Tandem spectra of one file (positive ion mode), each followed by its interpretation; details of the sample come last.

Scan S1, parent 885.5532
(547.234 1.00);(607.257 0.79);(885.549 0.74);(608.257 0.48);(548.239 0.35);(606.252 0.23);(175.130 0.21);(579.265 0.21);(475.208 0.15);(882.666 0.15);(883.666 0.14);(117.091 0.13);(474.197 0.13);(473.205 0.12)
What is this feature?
C55H73N4O6+; most likely C55H72N4O6 as [M+H]+. No structure assigned. Class: Tetrapyrroles and derivatives. (p = 0.82). tR 9.4 min.
Peak assignments: 885.549 precursor; 607.257 C35H35N4O6+; 547.234 C33H31N4O4+; 475.208 C36H27O+; 474.197 C34H24N3+; 117.091 C6H13O2+
Possible structures for C55H72N4O6 [M+H]+ (probability): C=CC1=C(C)C2=NC1=CC1=NC(=C(CC)C1=CO)C=c1[nH]c3c(c1C)C(=O)C(C(=O)OC)C=3C1=NC(=C2)C(C)C1CCC(=O)OCC=C(C)CCCC(C)CCCC(C)CCCC(C)C, p=0.30; C=CC1=C(C)C2=NC1=CC1=NC(=CC3=NC4=C(C5=NC(=C2)C(C)C5CCC(=O)OCC=C(C)CCCC(C)CCCC(C)CCCC(C)C)C(O)(C(=O)OC)C(=O)C4=C3C)C(CC)=C1C, p=0.07; C=CC1=C2C=C3N=C(C=c4[nH]c5c(c4C)C(=O)C(C(=O)OC)C=5C4=NC(=CC(=N2)C1=CO)C(C)C4CCC(=O)OCC=C(C)CCCC(C)CCCC(C)CCCC(C)C)C(CC)=C3C, p=0.04; something else, p=0.59

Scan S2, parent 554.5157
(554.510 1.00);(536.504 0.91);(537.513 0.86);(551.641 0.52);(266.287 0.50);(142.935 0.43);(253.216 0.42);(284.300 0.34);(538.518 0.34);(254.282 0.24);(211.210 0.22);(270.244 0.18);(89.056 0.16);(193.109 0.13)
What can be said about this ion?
Mass differences fit H2O to 536.504. No formula scored well. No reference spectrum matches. tR 9.4 min.

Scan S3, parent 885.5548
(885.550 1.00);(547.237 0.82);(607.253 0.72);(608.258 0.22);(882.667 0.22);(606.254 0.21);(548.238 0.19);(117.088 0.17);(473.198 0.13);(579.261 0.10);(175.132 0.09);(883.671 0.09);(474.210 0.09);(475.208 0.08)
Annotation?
C55H73N4O6+; most likely C55H72N4O6 as [M+H]+. No structure assigned. Class: Tetrapyrroles and derivatives. (p = 0.72). tR 9.4 min.
Peak assignments: 885.550 precursor; 607.253 C35H35N4O6+; 579.261 C34H35N4O5+; 475.208 C36H27O+; 474.210 C35H26N2+•; 175.132 C9H19O3+
Possible structures for C55H72N4O6 [M+H]+ (probability): Pheophytin-b, C=Cc1c(C)c2cc3nc(c4c5[nH]c(cc6nc(cc1[nH]2)C(C=O)=C6CC)c(C)c5C(=O)C4C(=O)OC)C(CCC(=O)OCC=C(C)CCCC(C)CCCC(C)CCCC(C)C)C3C, p=0.22; C=CC1=C(C)c2cc3[nH]c(c4c5nc(cc6[nH]c(cc1n2)c(C=O)c6CC)C(C)=C5C(=O)C4C(=O)OC)C(CCC(=O)OCC=C(C)CCCC(C)CCCC(C)CCCC(C)C)C3C, p=0.11; C=CC1=C(C)C2=NC1=CC1=NC(=C(CC)C1=CO)C=c1[nH]c3c(c1C)C(=O)C(C(=O)OC)C=3C1=NC(=C2)C(C)C1CCC(=O)OCC=C(C)CCCC(C)CCCC(C)CCCC(C)C, p=0.04; CCC1=C(C)c2cc3[nH]c(cc4nc(c5c6[nH]c(cc1n2)c(C)c6C(O)=C5C(=O)OC)C(CCC(=O)OCC=C(C)CCCC(C)CCCC(C)CCCC(C)C)=C4C)c(C)c3C(C)=O, p=0.04; CCC1=C(C)c2cc3[nH]c(cc4nc(c5c6[nH]c(cc1n2)c(C)c6C(=O)C=5C(=O)OC)C(CCC(=O)OCC=C(C)CCCC(C)CCCC(C)CCCC(C)C)=C4C)c(C)c3=C(C)O, p=0.03; something else, p=0.56

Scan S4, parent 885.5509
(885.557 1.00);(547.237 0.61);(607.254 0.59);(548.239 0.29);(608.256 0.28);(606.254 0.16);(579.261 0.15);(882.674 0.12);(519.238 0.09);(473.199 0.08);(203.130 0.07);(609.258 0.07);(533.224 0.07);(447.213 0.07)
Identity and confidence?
C55H73N4O6+; most likely C55H72N4O6 as [M+H]+. No structure assigned. Class: Tetrapyrroles and derivatives. (p = 0.84). tR 9.4 min.
Peak assignments: 885.557 precursor; 607.254 C35H35N4O6+; 579.261 C34H35N4O5+; 519.238 C32H31N4O3+; 473.199 C30H25N4O2+; 447.213 C35H27+; 203.130 C11H15N4+
Possible structures for C55H72N4O6 [M+H]+ (probability): C=CC1=C(C)C2=NC1=CC1=NC(=C(CC)C1=CO)C=c1[nH]c3c(c1C)C(=O)C(C(=O)OC)C=3C1=NC(=C2)C(C)C1CCC(=O)OCC=C(C)CCCC(C)CCCC(C)CCCC(C)C, p=0.30; C=CC1=C(C)C2=NC1=CC1=NC(=CC3=NC4=C(C5=NC(=C2)C(C)C5CCC(=O)OCC=C(C)CCCC(C)CCCC(C)CCCC(C)C)C(O)(C(=O)OC)C(=O)C4=C3C)C(CC)=C1C, p=0.07; C=CC1=C2C=C3N=C(C=c4[nH]c5c(c4C)C(=O)C(C(=O)OC)C=5C4=NC(=CC(=N2)C1=CO)C(C)C4CCC(=O)OCC=C(C)CCCC(C)CCCC(C)CCCC(C)C)C(CC)=C3C, p=0.04; something else, p=0.59

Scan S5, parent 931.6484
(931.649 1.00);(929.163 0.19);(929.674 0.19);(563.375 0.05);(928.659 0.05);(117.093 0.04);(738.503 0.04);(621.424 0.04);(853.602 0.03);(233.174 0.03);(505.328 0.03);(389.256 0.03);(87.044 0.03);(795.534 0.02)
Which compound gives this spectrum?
Mass differences fit C6H6 to 853.602. Fragments with one fitting formula: 87.044 C4H7O2+. No formula scored well. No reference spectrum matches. tR 9.5 min.

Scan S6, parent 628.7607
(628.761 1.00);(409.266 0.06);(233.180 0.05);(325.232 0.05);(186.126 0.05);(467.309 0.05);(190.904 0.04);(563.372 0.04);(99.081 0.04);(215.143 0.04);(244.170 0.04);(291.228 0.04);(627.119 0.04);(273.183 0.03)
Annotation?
Reads as inorganic or metal-containing ion. A better scan would help confirm this. (p = 0.72). tR 9.5 min.

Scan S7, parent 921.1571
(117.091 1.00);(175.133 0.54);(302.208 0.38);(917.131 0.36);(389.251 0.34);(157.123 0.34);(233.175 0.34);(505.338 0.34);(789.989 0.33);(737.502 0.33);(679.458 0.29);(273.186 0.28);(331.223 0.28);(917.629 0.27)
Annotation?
Fragments with one fitting formula: 157.123 C9H17O2+. No formula scored well. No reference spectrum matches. tR 9.5 min.

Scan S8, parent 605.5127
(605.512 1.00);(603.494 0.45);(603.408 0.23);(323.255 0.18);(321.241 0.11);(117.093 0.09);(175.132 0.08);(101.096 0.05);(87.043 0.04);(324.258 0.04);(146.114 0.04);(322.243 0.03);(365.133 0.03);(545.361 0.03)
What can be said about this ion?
Ion formula probably C36H70NaO5+. tR 9.5 min.

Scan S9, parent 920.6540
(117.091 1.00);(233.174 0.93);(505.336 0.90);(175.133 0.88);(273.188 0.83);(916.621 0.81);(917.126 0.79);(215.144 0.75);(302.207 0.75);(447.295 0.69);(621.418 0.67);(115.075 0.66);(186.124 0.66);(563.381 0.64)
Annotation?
Fragments with one fitting formula: 117.091 C6H13O2+. No formula scored well. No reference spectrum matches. tR 9.5 min.

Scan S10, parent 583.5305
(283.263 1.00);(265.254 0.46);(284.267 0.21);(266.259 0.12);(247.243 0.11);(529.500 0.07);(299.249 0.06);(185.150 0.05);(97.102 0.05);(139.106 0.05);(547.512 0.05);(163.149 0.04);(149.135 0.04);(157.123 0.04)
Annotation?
C36H71O5+; most likely C36H70O5 as [M+H]+. No structure assigned. Class: Fatty Acyls. A better scan would help confirm this. (p = 0.78). tR 9.5 min.
Peak assignments: 529.500 C36H65O2+ (loss of 3 H2O); 283.263 C18H35O2+; 265.254 C18H33O+; 247.243 C18H31+; 163.149 C12H19+
Possible structures for C36H70O5 [M+H]+ (probability): 12-(12-hydroxyoctadecanoyloxy)octadecanoic acid, CCCCCCC(O)CCCCCCCCCCC(=O)OC(CCCCCC)CCCCCCCCCCC(=O)O, p=0.12; 12-(7-hydroxyoctadecanoyloxy)octadecanoic acid, CCCCCCCCCCCC(O)CCCCCC(=O)OC(CCCCCC)CCCCCCCCCCC(=O)O, p=0.07; something else, p=0.81

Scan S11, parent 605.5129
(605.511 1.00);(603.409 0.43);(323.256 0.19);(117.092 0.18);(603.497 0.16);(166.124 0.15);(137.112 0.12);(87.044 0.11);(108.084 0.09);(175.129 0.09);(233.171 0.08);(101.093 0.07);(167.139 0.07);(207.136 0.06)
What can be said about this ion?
Composition C36H70NaO5+; not identified further. This ion alone may not settle the call. tR 9.5 min.

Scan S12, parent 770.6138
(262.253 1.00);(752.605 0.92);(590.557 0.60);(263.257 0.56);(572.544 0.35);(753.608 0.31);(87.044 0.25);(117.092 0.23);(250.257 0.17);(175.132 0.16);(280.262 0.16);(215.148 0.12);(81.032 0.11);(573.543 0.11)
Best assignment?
Composition C44H84NO9+; not identified further. A better scan would help confirm this. tR 9.6 min.

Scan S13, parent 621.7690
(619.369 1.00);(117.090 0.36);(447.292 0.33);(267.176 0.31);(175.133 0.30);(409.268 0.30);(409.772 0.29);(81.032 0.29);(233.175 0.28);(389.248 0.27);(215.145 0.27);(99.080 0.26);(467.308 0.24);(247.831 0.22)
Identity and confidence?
Fragments with one fitting formula: 99.080 C6H11O+. No formula scored well. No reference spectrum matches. tR 9.6 min.

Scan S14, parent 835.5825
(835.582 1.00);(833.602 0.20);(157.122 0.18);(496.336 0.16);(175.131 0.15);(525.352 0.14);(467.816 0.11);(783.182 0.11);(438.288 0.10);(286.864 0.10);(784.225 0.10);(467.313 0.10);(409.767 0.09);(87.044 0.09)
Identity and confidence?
Fragments with one fitting formula: 157.122 C9H17O2+, 87.044 C4H7O2+. No formula scored well. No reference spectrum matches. tR 9.6 min.

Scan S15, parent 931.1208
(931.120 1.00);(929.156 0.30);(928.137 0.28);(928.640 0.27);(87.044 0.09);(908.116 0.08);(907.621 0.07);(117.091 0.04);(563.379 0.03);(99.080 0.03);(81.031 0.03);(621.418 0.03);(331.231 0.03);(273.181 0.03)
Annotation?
Fragments with one fitting formula: 117.091 C6H13O2+, 87.044 C4H7O2+. No formula scored well. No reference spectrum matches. tR 9.6 min.

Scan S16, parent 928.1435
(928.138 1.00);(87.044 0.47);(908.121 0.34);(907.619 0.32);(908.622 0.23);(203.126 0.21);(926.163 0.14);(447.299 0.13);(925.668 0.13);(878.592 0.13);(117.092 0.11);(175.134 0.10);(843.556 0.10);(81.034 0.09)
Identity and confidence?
Fragments with one fitting formula: 117.092 C6H13O2+, 87.044 C4H7O2+, 81.034 C5H5O+. No formula scored well. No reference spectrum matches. tR 9.6 min.

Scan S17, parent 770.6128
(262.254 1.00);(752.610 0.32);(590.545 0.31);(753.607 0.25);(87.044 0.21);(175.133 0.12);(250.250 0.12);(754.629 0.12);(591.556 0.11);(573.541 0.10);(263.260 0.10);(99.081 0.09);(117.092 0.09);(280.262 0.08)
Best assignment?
C44H84NO9+; most likely C44H83NO9 as [M+H]+. No structure assigned. Class: Sphingolipids. (p = 0.90). tR 9.6 min.
Peak assignments: 590.545 C42H70O+•; 573.541 C42H69+ (loss of C2H15NO9); 262.254 C18H32N+; 175.133 C9H19O3+; 117.092 C6H13O2+; 99.081 C6H11O+; 87.044 C4H7O2+

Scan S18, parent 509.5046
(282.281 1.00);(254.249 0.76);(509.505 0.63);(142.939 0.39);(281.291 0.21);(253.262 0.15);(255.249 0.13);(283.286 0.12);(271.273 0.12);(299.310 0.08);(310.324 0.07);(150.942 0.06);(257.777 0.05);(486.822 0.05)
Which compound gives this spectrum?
Composition C32H65N2O2+; not identified further. A better scan would help confirm this. tR 9.7 min.

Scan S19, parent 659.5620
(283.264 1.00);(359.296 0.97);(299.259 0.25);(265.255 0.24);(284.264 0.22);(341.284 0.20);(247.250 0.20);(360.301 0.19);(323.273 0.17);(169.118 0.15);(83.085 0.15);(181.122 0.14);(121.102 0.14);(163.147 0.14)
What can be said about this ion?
Ion formula probably C42H75O5+. (p = 0.85). tR 9.7 min.
Peak assignments: 359.296 C24H39O2+; 341.284 C24H37O+; 323.273 C24H35+; 299.259 C18H35O3+; 283.264 C18H35O2+; 181.122 C11H17O2+; 163.147 C12H19+; 121.102 C9H13+

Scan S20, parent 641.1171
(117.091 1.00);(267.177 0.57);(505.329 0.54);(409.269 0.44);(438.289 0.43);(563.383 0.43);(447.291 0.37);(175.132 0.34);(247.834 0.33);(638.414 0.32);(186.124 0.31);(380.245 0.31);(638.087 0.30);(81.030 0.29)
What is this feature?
Ion formula probably C30H25O16+. A better scan would help confirm this. Much of the strong signal is not assigned to this ion. tR 9.7 min.

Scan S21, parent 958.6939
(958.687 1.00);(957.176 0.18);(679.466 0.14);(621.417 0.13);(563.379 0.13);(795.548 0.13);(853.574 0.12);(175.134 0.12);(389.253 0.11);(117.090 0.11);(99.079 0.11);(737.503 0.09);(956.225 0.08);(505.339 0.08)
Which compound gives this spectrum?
No formula scored well. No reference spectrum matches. tR 9.7 min.

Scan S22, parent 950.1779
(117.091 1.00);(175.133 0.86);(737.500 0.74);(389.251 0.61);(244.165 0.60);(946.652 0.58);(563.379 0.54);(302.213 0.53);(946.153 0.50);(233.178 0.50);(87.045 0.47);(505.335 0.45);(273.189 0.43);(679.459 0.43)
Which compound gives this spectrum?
Fragments with one fitting formula: 117.091 C6H13O2+, 87.045 C4H7O2+. No formula scored well. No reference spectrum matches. tR 9.7 min.

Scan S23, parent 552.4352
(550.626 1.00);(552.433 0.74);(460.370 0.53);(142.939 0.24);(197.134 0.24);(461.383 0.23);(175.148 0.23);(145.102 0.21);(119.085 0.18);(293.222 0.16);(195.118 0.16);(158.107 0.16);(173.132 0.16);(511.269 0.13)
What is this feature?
Fragments with one fitting formula: 145.102 C11H13+. No formula scored well. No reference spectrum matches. tR 9.8 min.

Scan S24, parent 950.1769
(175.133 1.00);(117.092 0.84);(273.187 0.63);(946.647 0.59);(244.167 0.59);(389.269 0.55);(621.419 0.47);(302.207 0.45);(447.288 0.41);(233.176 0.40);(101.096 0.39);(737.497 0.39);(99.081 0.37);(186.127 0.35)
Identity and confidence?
Fragments with one fitting formula: 101.096 C6H13O+, 99.081 C6H11O+. No formula scored well. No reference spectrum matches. tR 9.8 min.

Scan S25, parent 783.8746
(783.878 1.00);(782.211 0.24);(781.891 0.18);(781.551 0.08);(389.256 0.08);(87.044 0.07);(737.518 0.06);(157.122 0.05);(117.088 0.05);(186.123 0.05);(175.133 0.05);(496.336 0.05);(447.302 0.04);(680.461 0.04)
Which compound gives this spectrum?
Fragments with one fitting formula: 157.122 C9H17O2+, 87.044 C4H7O2+. No formula scored well. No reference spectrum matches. tR 9.8 min.

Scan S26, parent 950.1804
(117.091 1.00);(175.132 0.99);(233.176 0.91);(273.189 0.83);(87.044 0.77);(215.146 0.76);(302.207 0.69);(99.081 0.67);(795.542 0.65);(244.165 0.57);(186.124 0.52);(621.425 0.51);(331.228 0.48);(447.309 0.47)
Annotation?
Fragments with one fitting formula: 117.091 C6H13O2+, 87.044 C4H7O2+. No formula scored well. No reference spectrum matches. tR 9.8 min.

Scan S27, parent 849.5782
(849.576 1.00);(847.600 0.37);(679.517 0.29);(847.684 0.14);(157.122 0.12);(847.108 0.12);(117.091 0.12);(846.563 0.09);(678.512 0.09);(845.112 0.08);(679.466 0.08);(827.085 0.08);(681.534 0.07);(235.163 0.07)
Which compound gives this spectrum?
Fragments with one fitting formula: 117.091 C6H13O2+. No formula scored well. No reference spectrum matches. tR 9.8 min.

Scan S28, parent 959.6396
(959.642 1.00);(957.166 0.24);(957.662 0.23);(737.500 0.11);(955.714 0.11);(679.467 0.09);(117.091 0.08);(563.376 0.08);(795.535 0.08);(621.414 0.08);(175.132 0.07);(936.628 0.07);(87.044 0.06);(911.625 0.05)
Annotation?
Fragments with one fitting formula: 87.044 C4H7O2+. No formula scored well. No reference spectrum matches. tR 9.8 min.

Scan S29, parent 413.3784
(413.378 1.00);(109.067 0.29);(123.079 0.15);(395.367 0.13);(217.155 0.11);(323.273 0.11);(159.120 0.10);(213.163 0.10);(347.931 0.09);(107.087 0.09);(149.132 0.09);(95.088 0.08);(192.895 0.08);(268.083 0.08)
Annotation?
Composition C29H49O+; not identified further. tR 9.8 min.

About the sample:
Species: Homo sapiens
MS platform: maXis
Preparation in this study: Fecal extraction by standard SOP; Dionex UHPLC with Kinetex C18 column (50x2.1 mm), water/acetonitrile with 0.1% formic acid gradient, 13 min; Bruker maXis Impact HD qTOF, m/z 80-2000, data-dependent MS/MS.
Material: feces
Study: Danone fermentation study
Tags: fecal, fermentation, fermented foods
Repository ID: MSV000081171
